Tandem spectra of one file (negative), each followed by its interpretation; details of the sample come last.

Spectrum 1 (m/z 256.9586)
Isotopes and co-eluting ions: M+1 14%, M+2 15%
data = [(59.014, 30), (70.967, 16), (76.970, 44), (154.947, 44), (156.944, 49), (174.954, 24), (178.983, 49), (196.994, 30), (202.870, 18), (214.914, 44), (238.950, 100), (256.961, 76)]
Reads as inorganic or metal-containing ion. Retention time: 11.3 min. Energy setting: 35.

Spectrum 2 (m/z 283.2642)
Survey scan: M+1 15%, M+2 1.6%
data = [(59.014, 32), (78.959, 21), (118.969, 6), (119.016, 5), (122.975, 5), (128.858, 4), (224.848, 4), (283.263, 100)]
C18H35O2-; most likely C18H36O2 as [M-H]-. No structure assigned. Retention time: 11.3 min. Energy setting: 35.

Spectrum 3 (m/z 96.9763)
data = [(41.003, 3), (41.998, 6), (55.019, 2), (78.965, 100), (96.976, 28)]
Reads as inorganic or metal-containing ion. Retention time: 11.3 min. Energy setting: 35.

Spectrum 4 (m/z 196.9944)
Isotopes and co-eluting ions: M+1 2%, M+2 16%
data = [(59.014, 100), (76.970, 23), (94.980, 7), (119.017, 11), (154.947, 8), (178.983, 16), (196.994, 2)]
Losses from the precursor: H2O to 178.983. Tentative formulas, best first: C5H9O4S2- 0.78. If right, neutral C5H10O4S2, [M-H]-. Under C5H9O4S2-: main product ions: 178.983 C5H7O3S2-, 154.947 C2H3O4S2-, 119.017 C4H7O2S-, 94.980 CH3O3S-, 76.970 CHO2S-, 59.014 C2H3O2-. Retention time: 11.3 min. Energy setting: 35.

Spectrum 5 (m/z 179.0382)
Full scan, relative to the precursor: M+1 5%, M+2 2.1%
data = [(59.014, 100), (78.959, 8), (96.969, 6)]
Best ion formula, uncertain: C6H11O4S-. Retention time: 11.3 min. Energy setting: 35.
Peaks: 59.014 C2H3O2- (C4H8O2S lost)

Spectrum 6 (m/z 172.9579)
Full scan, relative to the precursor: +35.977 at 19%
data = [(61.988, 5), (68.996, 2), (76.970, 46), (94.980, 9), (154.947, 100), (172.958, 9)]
Reads as inorganic or metal-containing ion. Retention time: 11.3 min. Energy setting: 35.

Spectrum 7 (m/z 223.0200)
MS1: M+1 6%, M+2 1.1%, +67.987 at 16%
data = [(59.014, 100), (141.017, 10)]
Likely salt cluster ion: C6H9O6Na2-. Retention time: 11.3 min. Energy setting: 35.

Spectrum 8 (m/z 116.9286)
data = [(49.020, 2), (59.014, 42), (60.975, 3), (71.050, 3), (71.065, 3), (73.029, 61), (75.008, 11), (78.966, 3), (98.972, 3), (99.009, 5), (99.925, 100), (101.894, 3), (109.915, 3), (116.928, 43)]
Not annotated. The spectrum may be mixed. Retention time: 11.3 min. Energy setting: 35.

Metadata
Organism: Homo sapiens
Mass spectrometer: Thermo Orbitrap Fusion Lumos Tribrid
Preparation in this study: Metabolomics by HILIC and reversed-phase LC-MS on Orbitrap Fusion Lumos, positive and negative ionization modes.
Treatment: untreated control
Health: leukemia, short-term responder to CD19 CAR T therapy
Material: CAR-T cells
Method: HILIC negative mode
Dataset: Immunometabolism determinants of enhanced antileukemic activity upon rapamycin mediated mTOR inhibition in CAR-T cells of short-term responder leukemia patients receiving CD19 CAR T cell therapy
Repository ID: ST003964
